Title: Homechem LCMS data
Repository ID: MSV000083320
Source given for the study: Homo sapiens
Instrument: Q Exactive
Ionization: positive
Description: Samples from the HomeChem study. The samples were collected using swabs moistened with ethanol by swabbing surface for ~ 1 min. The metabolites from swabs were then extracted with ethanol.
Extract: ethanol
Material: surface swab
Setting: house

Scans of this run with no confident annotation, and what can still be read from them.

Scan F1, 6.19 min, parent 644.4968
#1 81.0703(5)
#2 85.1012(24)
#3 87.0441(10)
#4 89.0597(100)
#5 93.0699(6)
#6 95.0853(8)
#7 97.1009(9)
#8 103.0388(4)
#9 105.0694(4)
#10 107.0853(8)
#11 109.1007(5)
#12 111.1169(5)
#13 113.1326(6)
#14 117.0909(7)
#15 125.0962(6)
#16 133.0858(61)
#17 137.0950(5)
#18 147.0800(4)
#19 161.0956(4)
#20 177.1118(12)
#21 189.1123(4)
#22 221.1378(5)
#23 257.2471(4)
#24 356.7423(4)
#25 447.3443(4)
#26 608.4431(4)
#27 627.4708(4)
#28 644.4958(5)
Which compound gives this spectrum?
Tentatively CCCCCCCCCCCCOCCOCCOCCOCCOCCOCCOCCOCCOCCOCCO or a related isomer (C32H66O11, [M+NH4]+).
Peak assignments: 81.0703 = C6H9+; 85.1012 = C6H13+; 87.0441 = C4H7O2+; 89.0597 = C4H9O2+; 93.0699 = C7H9+; 95.0853 = C7H11+; 97.1009 = C7H13+; 105.0694 = C8H9+; 107.0853 = C8H11+; 109.1007 = C8H13+; 111.1169 = C8H15+; 113.1326 = C8H17+; 117.0909 = C6H13O2+; 133.0858 = C6H13O3+; 177.1118 = C8H17O4+; 189.1123 = C9H17O4+; 221.1378 = C10H21O5+; 257.2471 = C16H33O2+; 644.4958 = precursor
Structure candidates for C32H66O11 [M+NH4]+, most likely first: CCCCCCCCCCCCOCCOCCOCCOCCOCCOCCOCCOCCOCCOCCO: 0.64; CC(C)CC(C)CC(CC(C)C)OCCOCCOCCOCCOCCOCCOCCOCCOCCOCCO: 0.03; not listed: 0.33

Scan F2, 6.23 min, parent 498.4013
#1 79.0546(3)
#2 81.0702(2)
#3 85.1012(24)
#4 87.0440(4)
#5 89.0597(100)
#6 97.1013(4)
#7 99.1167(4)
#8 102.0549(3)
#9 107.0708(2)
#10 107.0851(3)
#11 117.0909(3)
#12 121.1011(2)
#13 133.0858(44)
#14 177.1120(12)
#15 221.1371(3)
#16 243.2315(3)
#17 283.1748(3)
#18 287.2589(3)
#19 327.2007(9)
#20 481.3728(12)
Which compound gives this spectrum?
Tentatively CCCCCCCCCCCOCCOCCOCCOCCOCCOCCOCCO or a related isomer (C25H52O8, [M+NH4]+).
Peak assignments: 85.1012 = C6H13+; 89.0597 = C4H9O2+; 99.1167 = C7H15+; 133.0858 = C6H13O3+; 177.1120 = C8H17O4+; 327.2007 = C14H31O8+; 481.3728 = C25H53O8+ (NH3 lost)
Structure candidates for C25H52O8 [M+NH4]+, most likely first: CCCCCCCCCCCOCCOCCOCCOCCOCCOCCOCCO: 0.55; not listed: 0.45

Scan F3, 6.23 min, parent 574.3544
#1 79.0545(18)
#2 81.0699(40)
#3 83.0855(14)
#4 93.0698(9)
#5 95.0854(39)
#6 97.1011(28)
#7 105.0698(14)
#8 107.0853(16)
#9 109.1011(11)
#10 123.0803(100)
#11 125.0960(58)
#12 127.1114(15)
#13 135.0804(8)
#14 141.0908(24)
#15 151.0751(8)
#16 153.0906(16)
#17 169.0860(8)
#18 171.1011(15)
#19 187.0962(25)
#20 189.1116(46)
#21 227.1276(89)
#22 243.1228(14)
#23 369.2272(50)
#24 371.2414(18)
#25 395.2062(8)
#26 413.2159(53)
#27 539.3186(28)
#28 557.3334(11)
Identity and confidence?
Precursor loses H2O + NH3 to 539.3186. Low-mass fragments fit 141.0908 C8H13O2+, 123.0803 C8H11O+, 109.1011 C8H13+, 107.0853 C8H11+, 105.0698 C8H9+, 97.1011 C7H13+, 95.0854 C7H11+, 93.0698 C7H9+, 83.0855 C6H11+, 81.0699 C6H9+, 79.0545 C6H7+. No formula scored well. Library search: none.

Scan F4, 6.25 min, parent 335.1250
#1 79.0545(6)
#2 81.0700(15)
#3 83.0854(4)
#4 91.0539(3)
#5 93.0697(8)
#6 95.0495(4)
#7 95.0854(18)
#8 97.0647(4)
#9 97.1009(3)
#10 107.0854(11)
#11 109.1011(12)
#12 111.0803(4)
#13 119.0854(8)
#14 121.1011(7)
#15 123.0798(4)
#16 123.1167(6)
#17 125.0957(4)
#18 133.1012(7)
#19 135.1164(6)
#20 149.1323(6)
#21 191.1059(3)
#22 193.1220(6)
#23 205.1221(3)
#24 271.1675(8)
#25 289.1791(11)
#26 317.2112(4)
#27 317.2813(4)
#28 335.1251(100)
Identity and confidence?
Tentative composition C19H20NaO4+.
Peak assignments: 79.0545 = C6H7+; 81.0700 = C6H9+; 83.0854 = C6H11+; 91.0539 = C7H7+; 93.0697 = C7H9+; 95.0495 = C6H7O+; 95.0854 = C7H11+; 97.0647 = C6H9O+; 97.1009 = C7H13+; 107.0854 = C8H11+; 109.1011 = C8H13+; 111.0803 = C7H11O+; 119.0854 = C9H11+; 121.1011 = C9H13+; 123.0798 = C8H11O+; 123.1167 = C9H15+; 133.1012 = C10H13+; 135.1164 = C10H15+; 149.1323 = C11H17+; 191.1059 = C12H15O2+; 193.1220 = C12H17O2+; 205.1221 = C13H17O2+; 335.1251 = precursor

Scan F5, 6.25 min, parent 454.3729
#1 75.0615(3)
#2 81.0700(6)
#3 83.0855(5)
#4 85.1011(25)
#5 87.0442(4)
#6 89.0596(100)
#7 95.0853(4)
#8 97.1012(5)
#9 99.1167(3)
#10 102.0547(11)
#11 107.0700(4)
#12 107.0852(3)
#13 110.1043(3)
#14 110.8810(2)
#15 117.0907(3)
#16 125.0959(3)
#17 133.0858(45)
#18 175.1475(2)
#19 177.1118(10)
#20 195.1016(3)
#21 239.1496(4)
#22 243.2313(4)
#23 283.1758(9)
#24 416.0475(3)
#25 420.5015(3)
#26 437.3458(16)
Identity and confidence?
Tentatively CCCCCCCCCCCOCCOCCOCCOCCOCCOCCO or a related isomer (C23H48O7, [M+NH4]+). Class: Organooxygen compounds.
Peak assignments: 81.0700 = C6H9+; 83.0855 = C6H11+; 85.1011 = C6H13+; 89.0596 = C4H9O2+; 95.0853 = C7H11+; 97.1012 = C7H13+; 133.0858 = C6H13O3+; 177.1118 = C8H17O4+; 239.1496 = C10H23O6+; 283.1758 = C12H27O7+; 437.3458 = C23H49O7+ (NH3 lost)
Structure candidates for C23H48O7 [M+NH4]+, most likely first: CCCCCCCCCCCOCCOCCOCCOCCOCCOCCO: 0.65; not listed: 0.35

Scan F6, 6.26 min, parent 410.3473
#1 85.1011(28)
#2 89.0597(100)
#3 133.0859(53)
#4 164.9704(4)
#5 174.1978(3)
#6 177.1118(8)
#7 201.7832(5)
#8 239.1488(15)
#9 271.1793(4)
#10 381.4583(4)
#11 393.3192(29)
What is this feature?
Tentatively 2-[2-[2-[2-(2-undecoxyethoxy)ethoxy]ethoxy]ethoxy]ethanol, CCCCCCCCCCCOCCOCCOCCOCCOCCO or a related isomer (C21H44O6, [M+NH4]+).
Peak assignments: 85.1011 = C6H13+; 239.1488 = C10H23O6+; 393.3192 = C21H45O6+ (NH3 lost)
Structure candidates for C21H44O6 [M+NH4]+, most likely first: 2-[2-[2-[2-(2-undecoxyethoxy)ethoxy]ethoxy]ethoxy]ethanol, CCCCCCCCCCCOCCOCCOCCOCCOCCO: 0.65; CC(C)CCCCCCCCOCCOCCOCCOCCOCCO: 0.05; not listed: 0.30

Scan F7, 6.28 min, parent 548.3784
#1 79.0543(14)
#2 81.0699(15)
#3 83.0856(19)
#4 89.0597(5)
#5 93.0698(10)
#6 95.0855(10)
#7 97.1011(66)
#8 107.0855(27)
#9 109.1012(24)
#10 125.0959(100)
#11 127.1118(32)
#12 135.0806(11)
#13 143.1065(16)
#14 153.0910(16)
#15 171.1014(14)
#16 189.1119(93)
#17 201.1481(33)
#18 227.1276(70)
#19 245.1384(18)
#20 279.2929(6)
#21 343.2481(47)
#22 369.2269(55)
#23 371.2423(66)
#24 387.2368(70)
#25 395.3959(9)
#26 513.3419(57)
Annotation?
Tentative composition C28H54NO9+.
Peak assignments: 79.0543 = C6H7+; 81.0699 = C6H9+; 83.0856 = C6H11+; 89.0597 = C4H9O2+; 93.0698 = C7H9+; 95.0855 = C7H11+; 97.1011 = C7H13+; 107.0855 = C8H11+; 109.1012 = C8H13+; 127.1118 = C8H15O+; 143.1065 = C8H15O2+; 153.0910 = C9H13O2+; 171.1014 = C9H15O3+; 189.1119 = C9H17O4+; 201.1481 = C11H21O3+; 227.1276 = C12H19O4+; 245.1384 = C12H21O5+; 343.2481 = C19H35O5+; 371.2423 = C20H35O6+; 387.2368 = C20H35O7+; 513.3419 = C28H49O8+ (H2O + NH3 lost)

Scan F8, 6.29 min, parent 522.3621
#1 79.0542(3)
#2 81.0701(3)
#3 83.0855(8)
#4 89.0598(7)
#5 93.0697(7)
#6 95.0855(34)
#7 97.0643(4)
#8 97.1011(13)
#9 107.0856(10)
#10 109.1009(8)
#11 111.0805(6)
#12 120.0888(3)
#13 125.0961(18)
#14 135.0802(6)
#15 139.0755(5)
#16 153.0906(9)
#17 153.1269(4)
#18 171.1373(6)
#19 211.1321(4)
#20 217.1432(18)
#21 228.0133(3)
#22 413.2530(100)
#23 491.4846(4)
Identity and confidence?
Tentative composition C24H53NNaO9+. This ion alone may not settle the call. Much of the strong signal is not assigned to this ion.

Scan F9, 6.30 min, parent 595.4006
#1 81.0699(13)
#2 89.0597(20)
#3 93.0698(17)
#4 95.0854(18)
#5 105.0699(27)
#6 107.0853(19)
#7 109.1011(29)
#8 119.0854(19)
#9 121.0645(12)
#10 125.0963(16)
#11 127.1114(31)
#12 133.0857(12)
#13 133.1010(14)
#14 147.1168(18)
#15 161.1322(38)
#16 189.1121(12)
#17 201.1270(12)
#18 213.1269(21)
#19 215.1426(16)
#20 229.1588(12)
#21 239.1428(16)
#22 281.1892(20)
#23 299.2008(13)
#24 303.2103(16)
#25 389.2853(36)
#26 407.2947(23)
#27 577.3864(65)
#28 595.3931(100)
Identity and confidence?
Low-mass fragments fit 161.1322 C12H17+, 147.1168 C11H15+, 133.1010 C10H13+, 119.0854 C9H11+, 109.1011 C8H13+, 107.0853 C8H11+, 105.0699 C8H9+, 95.0854 C7H11+, 93.0698 C7H9+, 89.0597 C4H9O2+, 81.0699 C6H9+. No formula scored well. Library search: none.

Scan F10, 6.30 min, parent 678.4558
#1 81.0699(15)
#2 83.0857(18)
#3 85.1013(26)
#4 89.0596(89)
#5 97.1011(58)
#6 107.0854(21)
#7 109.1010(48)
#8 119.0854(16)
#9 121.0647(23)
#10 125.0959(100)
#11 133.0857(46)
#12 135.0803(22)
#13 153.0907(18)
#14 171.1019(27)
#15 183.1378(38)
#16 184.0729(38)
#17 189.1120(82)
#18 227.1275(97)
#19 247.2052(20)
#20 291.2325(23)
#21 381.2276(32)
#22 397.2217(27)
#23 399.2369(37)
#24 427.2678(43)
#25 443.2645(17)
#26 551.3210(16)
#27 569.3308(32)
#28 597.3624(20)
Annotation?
Formula candidates: C38H64NO9+, score 0.50. If C38H64NO9+: peaks explained: 551.3210 C30H47O9+, 443.2645 C23H39O8+, 427.2678 C23H39O7+, 399.2369 C21H35O7+, 397.2217 C21H33O7+, 381.2276 C21H33O6+, 291.2325 C19H31O2+, 247.2052 C17H27O+, 227.1275 C12H19O4+, 189.1120 C9H17O4+, 183.1378 C11H19O2+, 171.1019 C9H15O3+, 153.0907 C9H13O2+, 121.0647 C8H9O+, 119.0854 C9H11+, 109.1010 C8H13+, 107.0854 C8H11+, 97.1011 C7H13+, 85.1013 C6H13+, 83.0857 C6H11+, 81.0699 C6H9+. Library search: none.

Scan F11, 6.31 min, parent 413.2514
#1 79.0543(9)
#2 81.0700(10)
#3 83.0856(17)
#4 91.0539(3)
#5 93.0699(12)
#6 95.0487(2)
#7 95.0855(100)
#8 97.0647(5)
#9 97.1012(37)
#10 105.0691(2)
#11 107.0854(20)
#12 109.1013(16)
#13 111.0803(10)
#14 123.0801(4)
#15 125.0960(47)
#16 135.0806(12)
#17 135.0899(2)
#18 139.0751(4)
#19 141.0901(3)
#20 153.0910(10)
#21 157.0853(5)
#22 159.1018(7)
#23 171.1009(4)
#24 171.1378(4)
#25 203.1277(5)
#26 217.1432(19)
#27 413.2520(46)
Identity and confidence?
Low-mass fragments fit 159.1018 C8H15O3+, 111.0803 C7H11O+, 109.1013 C8H13+, 107.0854 C8H11+, 97.1012 C7H13+, 95.0855 C7H11+, 93.0699 C7H9+, 83.0856 C6H11+, 81.0700 C6H9+, 79.0543 C6H7+. Formula candidates: C22H37O7+, score 0.32. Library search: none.

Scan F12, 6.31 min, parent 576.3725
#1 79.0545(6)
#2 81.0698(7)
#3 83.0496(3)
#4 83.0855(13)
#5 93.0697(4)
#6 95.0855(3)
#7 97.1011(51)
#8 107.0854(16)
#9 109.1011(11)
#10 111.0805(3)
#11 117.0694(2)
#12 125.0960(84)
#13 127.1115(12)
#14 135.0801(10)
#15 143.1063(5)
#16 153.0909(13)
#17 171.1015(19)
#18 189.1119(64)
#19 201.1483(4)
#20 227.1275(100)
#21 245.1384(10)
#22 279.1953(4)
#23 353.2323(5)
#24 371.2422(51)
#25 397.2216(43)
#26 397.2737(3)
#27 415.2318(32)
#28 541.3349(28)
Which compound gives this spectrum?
Tentative composition C29H54NO10+.
Peak assignments: 79.0545 = C6H7+; 81.0698 = C6H9+; 83.0855 = C6H11+; 97.1011 = C7H13+; 107.0854 = C8H11+; 109.1011 = C8H13+; 127.1115 = C8H15O+; 143.1063 = C8H15O2+; 153.0909 = C9H13O2+; 171.1015 = C9H15O3+; 189.1119 = C9H17O4+; 201.1483 = C11H21O3+; 227.1275 = C12H19O4+; 245.1384 = C12H21O5+; 279.1953 = C17H27O3+; 353.2323 = C20H33O5+; 371.2422 = C20H35O6+; 415.2318 = C21H35O8+; 541.3349 = C29H49O9+ (H2O + NH3 lost)

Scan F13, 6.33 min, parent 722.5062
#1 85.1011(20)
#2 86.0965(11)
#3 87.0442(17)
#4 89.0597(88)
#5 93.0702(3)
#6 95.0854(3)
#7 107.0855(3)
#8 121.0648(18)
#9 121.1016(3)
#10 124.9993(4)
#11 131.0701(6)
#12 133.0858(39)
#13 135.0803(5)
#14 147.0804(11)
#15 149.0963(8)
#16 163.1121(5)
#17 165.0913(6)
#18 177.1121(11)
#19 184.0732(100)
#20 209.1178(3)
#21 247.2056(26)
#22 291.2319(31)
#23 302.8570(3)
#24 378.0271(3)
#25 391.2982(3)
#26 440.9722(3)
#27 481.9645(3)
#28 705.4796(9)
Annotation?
Low-mass fragments fit 165.0913 C10H13O2+, 149.0963 C10H13O+, 133.0858 C6H13O3+, 131.0701 C6H11O3+, 121.0648 C8H9O+, 89.0597 C4H9O2+, 87.0442 C4H7O2+, 86.0965 C5H12N+, 85.1011 C6H13+. No formula scored well. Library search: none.

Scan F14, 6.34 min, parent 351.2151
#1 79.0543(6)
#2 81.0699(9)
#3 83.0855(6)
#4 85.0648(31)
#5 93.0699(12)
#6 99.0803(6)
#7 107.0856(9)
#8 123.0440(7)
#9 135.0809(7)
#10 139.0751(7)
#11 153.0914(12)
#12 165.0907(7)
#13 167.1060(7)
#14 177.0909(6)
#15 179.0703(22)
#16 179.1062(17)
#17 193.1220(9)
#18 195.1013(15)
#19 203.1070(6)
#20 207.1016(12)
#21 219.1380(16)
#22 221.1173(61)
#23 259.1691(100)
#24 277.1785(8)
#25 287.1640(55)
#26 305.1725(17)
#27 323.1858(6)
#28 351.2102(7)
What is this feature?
Tentative composition C20H31O5+. A better scan would help confirm this.
Peak assignments: 79.0543 = C6H7+; 81.0699 = C6H9+; 83.0855 = C6H11+; 85.0648 = C5H9O+; 93.0699 = C7H9+; 99.0803 = C6H11O+; 107.0856 = C8H11+; 123.0440 = C7H7O2+; 139.0751 = C8H11O2+; 153.0914 = C9H13O2+; 165.0907 = C10H13O2+; 167.1060 = C10H15O2+; 177.0909 = C11H13O2+; 179.0703 = C10H11O3+; 179.1062 = C11H15O2+; 193.1220 = C12H17O2+; 195.1013 = C11H15O3+; 203.1070 = C13H15O2+; 207.1016 = C12H15O3+; 219.1380 = C14H19O2+; 221.1173 = C13H17O3+; 259.1691 = C17H23O2+ (C3H8O3 lost); 277.1785 = C17H25O3+ (C3H6O2 lost); 287.1640 = C18H23O3+ (C2H8O2 lost); 323.1858 = C18H27O5+ (C2H4 lost)

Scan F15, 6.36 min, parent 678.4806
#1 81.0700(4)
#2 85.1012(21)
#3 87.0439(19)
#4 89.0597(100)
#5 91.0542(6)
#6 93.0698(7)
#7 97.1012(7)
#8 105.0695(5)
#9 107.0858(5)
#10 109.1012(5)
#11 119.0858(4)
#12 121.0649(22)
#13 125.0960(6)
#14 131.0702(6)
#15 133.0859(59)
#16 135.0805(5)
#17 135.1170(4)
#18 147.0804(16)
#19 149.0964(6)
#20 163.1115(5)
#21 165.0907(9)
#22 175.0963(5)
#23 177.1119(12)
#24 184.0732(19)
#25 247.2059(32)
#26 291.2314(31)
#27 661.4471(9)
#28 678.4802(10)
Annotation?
Tentatively CCCCCCCCCc1ccc(OCCOCCOCCOCCOCCOCCOCCOCCOCCOCCO)cc1 or a related isomer (C35H64O11, [M+NH4]+).
Peak assignments: 85.1012 = C6H13+; 87.0439 = C4H7O2+; 89.0597 = C4H9O2+; 91.0542 = C7H7+; 93.0698 = C7H9+; 97.1012 = C7H13+; 105.0695 = C8H9+; 107.0858 = C8H11+; 109.1012 = C8H13+; 119.0858 = C9H11+; 121.0649 = C8H9O+; 131.0702 = C6H11O3+; 133.0859 = C6H13O3+; 135.1170 = C10H15+; 147.0804 = C10H11O+; 149.0964 = C10H13O+; 163.1115 = C11H15O+; 165.0907 = C10H13O2+; 175.0963 = C8H15O4+; 177.1119 = C8H17O4+; 184.0732 = C9H12O4+•; 247.2059 = C17H27O+; 291.2314 = C19H31O2+; 678.4802 = precursor
Structure candidates for C35H64O11 [M+NH4]+, most likely first: CCCCCCCCCc1ccc(OCCOCCOCCOCCOCCOCCOCCOCCOCCOCCO)cc1: 0.17; CCCCCCC(C)(C)c1ccc(OCCOCCOCCOCCOCCOCCOCCOCCOCCOCCO)cc1: 0.14; CC(C)CC(C)CC(C)c1ccc(OCCOCCOCCOCCOCCOCCOCCOCCOCCOCCO)cc1: 0.06; not listed: 0.63

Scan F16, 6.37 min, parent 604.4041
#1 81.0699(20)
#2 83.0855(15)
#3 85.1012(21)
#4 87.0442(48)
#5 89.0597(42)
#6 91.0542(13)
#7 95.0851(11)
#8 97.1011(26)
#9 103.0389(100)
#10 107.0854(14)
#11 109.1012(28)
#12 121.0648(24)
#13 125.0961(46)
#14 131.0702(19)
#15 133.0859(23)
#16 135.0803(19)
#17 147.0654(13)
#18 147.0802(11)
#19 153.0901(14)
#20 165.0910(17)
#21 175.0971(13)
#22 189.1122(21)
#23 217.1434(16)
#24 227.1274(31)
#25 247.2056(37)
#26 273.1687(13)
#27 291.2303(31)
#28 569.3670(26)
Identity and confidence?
Tentatively CCCCCCCCCc1ccc(OCCOCCOCCOCCOCCOCCOCCOCC(=O)O)cc1 or a related isomer (C31H54O10, [M+NH4]+).
Peak assignments: 81.0699 = C6H9+; 83.0855 = C6H11+; 85.1012 = C6H13+; 87.0442 = C4H7O2+; 89.0597 = C4H9O2+; 91.0542 = C7H7+; 95.0851 = C7H11+; 97.1011 = C7H13+; 103.0389 = C4H7O3+; 107.0854 = C8H11+; 109.1012 = C8H13+; 121.0648 = C8H9O+; 131.0702 = C6H11O3+; 133.0859 = C6H13O3+; 147.0654 = C6H11O4+; 147.0802 = C10H11O+; 153.0901 = C9H13O2+; 165.0910 = C10H13O2+; 175.0971 = C8H15O4+; 189.1122 = C9H17O4+; 217.1434 = C11H21O4+; 227.1274 = C12H19O4+; 247.2056 = C17H27O+; 273.1687 = C14H25O5+; 291.2303 = C19H31O2+; 569.3670 = C31H53O9+ (H2O + NH3 lost)
Structure candidates for C31H54O10 [M+NH4]+, most likely first: CCCCCCCCCc1ccc(OCCOCCOCCOCCOCCOCCOCCOCC(=O)O)cc1: 0.35; not listed: 0.65

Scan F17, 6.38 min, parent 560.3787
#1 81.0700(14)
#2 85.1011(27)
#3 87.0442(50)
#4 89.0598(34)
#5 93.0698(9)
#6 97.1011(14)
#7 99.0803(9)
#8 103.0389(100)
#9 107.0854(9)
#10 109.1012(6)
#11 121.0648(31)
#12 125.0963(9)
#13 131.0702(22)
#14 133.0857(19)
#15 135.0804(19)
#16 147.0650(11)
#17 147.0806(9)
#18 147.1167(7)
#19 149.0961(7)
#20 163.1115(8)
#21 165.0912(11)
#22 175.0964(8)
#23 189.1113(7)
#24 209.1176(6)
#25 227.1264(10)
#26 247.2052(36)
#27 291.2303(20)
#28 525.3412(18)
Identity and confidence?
Tentatively CCCCCCCCCc1ccc(OCCOCCOCCOCCOCCOCCOCC(=O)O)cc1 or a related isomer (C29H50O9, [M+NH4]+).
Peak assignments: 81.0700 = C6H9+; 85.1011 = C6H13+; 87.0442 = C4H7O2+; 89.0598 = C4H9O2+; 93.0698 = C7H9+; 97.1011 = C7H13+; 99.0803 = C6H11O+; 103.0389 = C4H7O3+; 107.0854 = C8H11+; 109.1012 = C8H13+; 121.0648 = C8H9O+; 131.0702 = C6H11O3+; 133.0857 = C6H13O3+; 147.0650 = C6H11O4+; 147.0806 = C10H11O+; 147.1167 = C11H15+; 149.0961 = C10H13O+; 163.1115 = C11H15O+; 165.0912 = C10H13O2+; 175.0964 = C8H15O4+; 189.1113 = C9H17O4+; 209.1176 = C12H17O3+; 247.2052 = C17H27O+; 291.2303 = C19H31O2+; 525.3412 = C29H49O8+ (H2O + NH3 lost)
Structure candidates for C29H50O9 [M+NH4]+, most likely first: CCCCCCCCCc1ccc(OCCOCCOCCOCCOCCOCCOCC(=O)O)cc1: 0.36; CCC(C)CCC(CC)c1ccc(OCCOCCOCCOCCOCCOCCOCC(=O)O)cc1: 0.08; not listed: 0.56

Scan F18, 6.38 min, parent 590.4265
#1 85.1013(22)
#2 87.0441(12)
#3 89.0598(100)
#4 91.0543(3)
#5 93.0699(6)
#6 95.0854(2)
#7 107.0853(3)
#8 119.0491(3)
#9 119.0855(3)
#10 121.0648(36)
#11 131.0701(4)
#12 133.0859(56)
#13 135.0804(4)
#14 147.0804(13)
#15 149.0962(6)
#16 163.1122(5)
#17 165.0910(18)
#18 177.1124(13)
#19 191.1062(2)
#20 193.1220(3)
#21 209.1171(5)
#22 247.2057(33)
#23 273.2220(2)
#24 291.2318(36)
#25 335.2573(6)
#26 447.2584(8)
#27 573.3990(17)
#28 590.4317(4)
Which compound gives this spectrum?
Tentatively CCCCCCCCCc1ccc(OCCOCCOCCOCCOCCOCCOCCOCCO)cc1 or a related isomer (C31H56O9, [M+NH4]+).
Peak assignments: 85.1013 = C6H13+; 87.0441 = C4H7O2+; 93.0699 = C7H9+; 121.0648 = C8H9O+; 147.0804 = C10H11O+; 149.0962 = C10H13O+; 163.1122 = C11H15O+; 165.0910 = C10H13O2+; 209.1171 = C12H17O3+; 247.2057 = C17H27O+; 291.2318 = C19H31O2+; 447.2584 = C22H39O9+; 573.3990 = C31H57O9+ (NH3 lost); 590.4317 = precursor
Structure candidates for C31H56O9 [M+NH4]+, most likely first: CCCCCCCCCc1ccc(OCCOCCOCCOCCOCCOCCOCCOCCO)cc1: 0.30; CCCCCCC(C)(C)c1ccc(OCCOCCOCCOCCOCCOCCOCCOCCO)cc1: 0.20; not listed: 0.50

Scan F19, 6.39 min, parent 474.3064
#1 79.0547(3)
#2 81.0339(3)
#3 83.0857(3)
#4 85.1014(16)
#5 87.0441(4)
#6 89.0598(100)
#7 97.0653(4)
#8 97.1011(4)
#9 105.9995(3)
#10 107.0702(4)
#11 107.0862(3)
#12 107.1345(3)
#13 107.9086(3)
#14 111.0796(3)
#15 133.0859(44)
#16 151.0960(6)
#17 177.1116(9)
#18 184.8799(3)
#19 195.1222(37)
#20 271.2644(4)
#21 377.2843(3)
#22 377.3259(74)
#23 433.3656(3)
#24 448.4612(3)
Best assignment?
Tentatively CCCCCCCCCCCCCOCCOCCOCCOCCOS(=O)(=O)O or a related isomer (C21H44O8S, [M+NH4]+).
Peak assignments: 85.1014 = C6H13+; 87.0441 = C4H7O2+; 89.0598 = C4H9O2+; 97.1011 = C7H13+; 107.0702 = C4H11O3+; 133.0859 = C6H13O3+; 151.0960 = C6H15O4+; 177.1116 = C8H17O4+; 195.1222 = C8H19O5+; 377.3259 = C21H45O5+ (H3NO3S lost)
Structure candidates for C21H44O8S [M+NH4]+, most likely first: CCCCCCCCCCCCCOCCOCCOCCOCCOS(=O)(=O)O: 0.63; not listed: 0.37
